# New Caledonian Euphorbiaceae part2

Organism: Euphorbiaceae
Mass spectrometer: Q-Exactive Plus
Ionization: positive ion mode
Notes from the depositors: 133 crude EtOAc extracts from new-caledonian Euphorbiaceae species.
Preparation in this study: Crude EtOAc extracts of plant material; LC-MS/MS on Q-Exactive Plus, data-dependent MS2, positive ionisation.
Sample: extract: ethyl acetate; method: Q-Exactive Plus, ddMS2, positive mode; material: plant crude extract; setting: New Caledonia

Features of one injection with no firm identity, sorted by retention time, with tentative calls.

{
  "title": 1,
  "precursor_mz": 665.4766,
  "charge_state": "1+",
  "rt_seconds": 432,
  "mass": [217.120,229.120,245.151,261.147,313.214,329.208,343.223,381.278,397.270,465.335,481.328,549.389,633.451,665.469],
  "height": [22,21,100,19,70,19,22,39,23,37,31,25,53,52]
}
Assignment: Not annotated.

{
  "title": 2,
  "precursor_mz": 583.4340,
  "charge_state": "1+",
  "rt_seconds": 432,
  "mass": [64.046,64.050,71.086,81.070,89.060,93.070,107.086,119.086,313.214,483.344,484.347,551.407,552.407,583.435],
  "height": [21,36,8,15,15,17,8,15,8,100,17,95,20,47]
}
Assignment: Small ions: 119.086 C9H11+, 107.086 C8H11+, 93.070 C7H9+, 89.060 C4H9O2+, 81.070 C6H9+, 71.086 C5H11+.

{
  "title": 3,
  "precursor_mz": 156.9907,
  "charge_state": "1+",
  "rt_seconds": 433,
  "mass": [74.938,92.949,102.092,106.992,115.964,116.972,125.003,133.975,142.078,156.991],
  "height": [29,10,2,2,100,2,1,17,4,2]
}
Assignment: Likely inorganic or metal-containing ion.

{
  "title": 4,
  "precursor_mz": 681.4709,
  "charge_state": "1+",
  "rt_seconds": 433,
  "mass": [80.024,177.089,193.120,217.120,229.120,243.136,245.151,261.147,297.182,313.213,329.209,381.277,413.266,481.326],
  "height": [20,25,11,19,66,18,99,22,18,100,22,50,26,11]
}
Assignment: Small ions: 80.024 C3H2N3+.

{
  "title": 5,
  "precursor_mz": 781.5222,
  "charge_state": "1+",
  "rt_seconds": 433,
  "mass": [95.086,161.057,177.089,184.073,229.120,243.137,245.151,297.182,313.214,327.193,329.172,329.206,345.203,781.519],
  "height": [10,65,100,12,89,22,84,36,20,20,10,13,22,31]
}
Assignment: Small ions: 95.086 C7H11+.

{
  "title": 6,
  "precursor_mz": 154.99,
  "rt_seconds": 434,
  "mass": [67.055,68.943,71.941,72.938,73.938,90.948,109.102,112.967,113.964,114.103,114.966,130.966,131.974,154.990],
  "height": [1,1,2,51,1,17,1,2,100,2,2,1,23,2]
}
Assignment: Likely inorganic or metal-containing ion.

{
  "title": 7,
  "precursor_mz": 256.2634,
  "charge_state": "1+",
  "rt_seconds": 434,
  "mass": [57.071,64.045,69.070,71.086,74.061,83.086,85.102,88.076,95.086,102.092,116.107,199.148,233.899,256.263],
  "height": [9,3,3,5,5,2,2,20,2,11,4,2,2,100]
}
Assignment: Small ions: 116.107 C6H14NO+, 102.092 C5H12NO+, 88.076 C4H10NO+, 85.102 C6H13+, 83.086 C6H11+, 74.061 C3H8NO+, 71.086 C5H11+, 69.070 C5H9+.

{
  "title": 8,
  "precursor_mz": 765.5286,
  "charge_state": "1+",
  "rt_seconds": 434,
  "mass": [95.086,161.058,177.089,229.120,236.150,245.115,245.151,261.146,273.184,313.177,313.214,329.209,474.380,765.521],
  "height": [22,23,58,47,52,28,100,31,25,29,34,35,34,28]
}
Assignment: Small ions: 95.086 C7H11+.
